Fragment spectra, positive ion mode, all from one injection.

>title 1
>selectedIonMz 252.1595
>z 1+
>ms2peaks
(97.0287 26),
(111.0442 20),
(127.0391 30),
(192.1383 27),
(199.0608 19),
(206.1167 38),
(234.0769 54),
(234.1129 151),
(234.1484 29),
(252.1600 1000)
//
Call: Tentative composition C14H22NO3+. Retention time: 65 s.

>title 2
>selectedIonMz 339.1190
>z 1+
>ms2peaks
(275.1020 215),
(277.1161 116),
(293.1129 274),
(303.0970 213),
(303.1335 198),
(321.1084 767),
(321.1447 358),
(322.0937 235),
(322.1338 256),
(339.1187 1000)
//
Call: C15H19N2O7+; most likely C15H18N2O7 as [M+H]+. No structure assigned. (p = 0.85). Retention time: 66 s.
Peak assignments: 275.1020 = C14H15N2O4+ (CH2O2 + H2O lost); 293.1129 = C14H17N2O5+ (CH2O2 lost); 303.0970 = C15H15N2O5+ (2 H2O lost); 321.1084 = C15H17N2O6+ (H2O lost); 339.1187 = C15H19N2O7+ (precursor)

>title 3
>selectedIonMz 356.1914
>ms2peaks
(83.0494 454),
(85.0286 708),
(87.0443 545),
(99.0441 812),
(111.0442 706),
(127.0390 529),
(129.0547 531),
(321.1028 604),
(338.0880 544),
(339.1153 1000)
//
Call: C14H30NO9+; most likely C14H26O9 as [M+NH4]+. No structure assigned. (p = 0.90). Retention time: 66 s.
Peak assignments: 83.0494 = C5H7O+; 85.0286 = C4H5O2+; 87.0443 = C4H7O2+; 99.0441 = C5H7O2+; 111.0442 = C6H7O2+; 127.0390 = C6H7O3+; 129.0547 = C6H9O3+

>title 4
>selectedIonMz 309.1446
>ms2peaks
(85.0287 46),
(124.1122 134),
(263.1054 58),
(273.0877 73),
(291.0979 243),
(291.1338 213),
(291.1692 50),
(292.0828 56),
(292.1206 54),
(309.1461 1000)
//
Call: Composition C15H21N2O5+; not identified further. A better scan would help confirm this. (p = 0.96). Retention time: 67 s.
Peak assignments: 85.0287 = C4H5O2+; 124.1122 = C8H14N+ (C7H7NO5 lost); 291.1338 = C15H19N2O4+ (H2O lost); 309.1461 = C15H21N2O5+ (precursor)

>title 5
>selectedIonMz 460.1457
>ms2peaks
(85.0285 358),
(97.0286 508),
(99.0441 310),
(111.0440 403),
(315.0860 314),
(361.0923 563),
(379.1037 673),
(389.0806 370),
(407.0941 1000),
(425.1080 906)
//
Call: C19H26NO12+; most likely C19H22O12 as [M+NH4]+. No structure assigned. (p = 0.88). Retention time: 68 s.
Peak assignments: 85.0285 = C4H5O2+; 97.0286 = C5H5O2+; 99.0441 = C5H7O2+; 111.0440 = C6H7O2+; 315.0860 = C17H15O6+ (C2H11NO6 lost); 361.0923 = C18H17O8+ (CH9NO4 lost); 379.1037 = C18H19O9+ (CH7NO3 lost); 425.1080 = C19H21O11+ (H2O + NH3 lost)

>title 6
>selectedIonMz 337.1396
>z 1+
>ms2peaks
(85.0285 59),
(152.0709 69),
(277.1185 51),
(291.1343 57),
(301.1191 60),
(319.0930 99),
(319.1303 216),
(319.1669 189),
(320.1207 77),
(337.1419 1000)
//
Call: Losses from the precursor: H2O to 319.1303, 2 H2O to 301.1191, CH2O2 to 291.1343, C2H4O2 to 277.1185. Low-mass fragments fit 152.0709 C8H10NO2+, 85.0285 C4H5O2+. No formula scored well. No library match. Retention time: 70 s.

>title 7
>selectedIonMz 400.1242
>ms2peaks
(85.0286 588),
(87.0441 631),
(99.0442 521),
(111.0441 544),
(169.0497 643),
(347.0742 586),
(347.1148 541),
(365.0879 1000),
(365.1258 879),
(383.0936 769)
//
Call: Tentative composition C17H22NO10+. (p = 0.76). Retention time: 70 s.
Peak assignments: 85.0286 = C4H5O2+; 87.0441 = C4H7O2+; 99.0442 = C5H7O2+; 111.0441 = C6H7O2+; 169.0497 = C8H9O4+; 365.0879 = C17H17O9+ (H2O + NH3 lost)

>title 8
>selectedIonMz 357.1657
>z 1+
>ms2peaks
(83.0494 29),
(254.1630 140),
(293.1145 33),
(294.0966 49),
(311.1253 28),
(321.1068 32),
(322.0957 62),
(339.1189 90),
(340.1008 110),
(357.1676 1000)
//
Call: Low-mass fragments fit 83.0494 C5H7O+. No formula scored well. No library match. Retention time: 71 s.

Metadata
Source given for the study: environmental samples
MS platform: Q Exactive
Preparation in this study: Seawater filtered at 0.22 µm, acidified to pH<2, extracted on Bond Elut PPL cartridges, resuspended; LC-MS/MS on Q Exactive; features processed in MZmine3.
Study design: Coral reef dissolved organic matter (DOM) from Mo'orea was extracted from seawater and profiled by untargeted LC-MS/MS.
Setting: coral reef, Mo'orea
Material: seawater DOM (PPL extract)
Method: Q Exactive LC-MS/MS, PPL extract
Study: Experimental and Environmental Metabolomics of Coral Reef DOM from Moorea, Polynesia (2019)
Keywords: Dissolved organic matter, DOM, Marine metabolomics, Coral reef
